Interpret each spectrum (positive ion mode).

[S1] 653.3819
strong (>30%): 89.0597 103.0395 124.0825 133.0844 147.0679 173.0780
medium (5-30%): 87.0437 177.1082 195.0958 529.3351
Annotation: Small ions: 103.0395 C4H7O3+, 89.0597 C4H9O2+, 87.0437 C4H7O2+. Often a marker: 89.0597 (polyethylene glycol unit); isomers are possible. Eluted at 4.0 min.

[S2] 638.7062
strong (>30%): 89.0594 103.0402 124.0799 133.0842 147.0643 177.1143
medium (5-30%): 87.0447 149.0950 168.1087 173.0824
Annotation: Small ions: 89.0594 C4H9O2+, 87.0447 C4H7O2+. Often a marker: 89.0594 (polyethylene glycol unit); isomers are possible. Eluted at 4.0 min.

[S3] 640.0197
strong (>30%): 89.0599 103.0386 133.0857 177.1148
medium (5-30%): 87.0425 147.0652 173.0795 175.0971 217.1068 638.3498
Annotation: Small ions: 103.0386 C4H7O3+, 89.0599 C4H9O2+. Often a marker: 89.0599 (polyethylene glycol unit); isomers are possible. Eluted at 3.9 min.

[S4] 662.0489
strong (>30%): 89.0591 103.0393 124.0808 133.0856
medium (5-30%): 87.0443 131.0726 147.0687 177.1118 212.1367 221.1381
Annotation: Small ions: 103.0393 C4H7O3+, 89.0591 C4H9O2+, 87.0443 C4H7O2+. Often a marker: 89.0591 (polyethylene glycol unit); isomers are possible. Eluted at 4.0 min.

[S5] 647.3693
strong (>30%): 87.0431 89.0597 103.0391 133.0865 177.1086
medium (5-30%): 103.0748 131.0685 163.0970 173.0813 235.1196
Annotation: Small ions: 103.0391 C4H7O3+, 89.0597 C4H9O2+, 87.0431 C4H7O2+. Often a marker: 89.0597 (polyethylene glycol unit); isomers are possible. Eluted at 4.0 min.

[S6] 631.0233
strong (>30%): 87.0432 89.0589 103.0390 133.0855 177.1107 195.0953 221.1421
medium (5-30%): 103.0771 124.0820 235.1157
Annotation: Small ions: 103.0390 C4H7O3+, 89.0589 C4H9O2+, 87.0432 C4H7O2+. Often a marker: 89.0589 (polyethylene glycol unit); isomers are possible. Eluted at 3.9 min.

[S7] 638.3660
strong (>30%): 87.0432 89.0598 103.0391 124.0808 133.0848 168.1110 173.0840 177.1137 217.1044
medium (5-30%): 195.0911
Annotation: Small ions: 103.0391 C4H7O3+, 89.0598 C4H9O2+, 87.0432 C4H7O2+. Often a marker: 89.0598 (polyethylene glycol unit); isomers are possible. Eluted at 3.9 min.

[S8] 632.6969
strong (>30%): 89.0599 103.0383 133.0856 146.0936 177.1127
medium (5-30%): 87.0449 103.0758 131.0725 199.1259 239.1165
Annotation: Small ions: 103.0758 C5H11O2+, 103.0383 C4H7O3+, 89.0599 C4H9O2+, 87.0449 C4H7O2+. Often a marker: 89.0599 (polyethylene glycol unit); isomers are possible. Eluted at 3.9 min.

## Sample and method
Organism or sample type: Homo sapiens
Instrument: maXis impact HD
Preparation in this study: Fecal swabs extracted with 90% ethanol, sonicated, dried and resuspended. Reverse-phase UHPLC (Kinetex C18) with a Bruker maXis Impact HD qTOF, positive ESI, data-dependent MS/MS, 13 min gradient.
Material: stool (fecal swab)
Method: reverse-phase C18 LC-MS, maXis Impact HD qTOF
Extract: 90% ethanol-water
Study: American Gut Phase 1 - Metabolomics
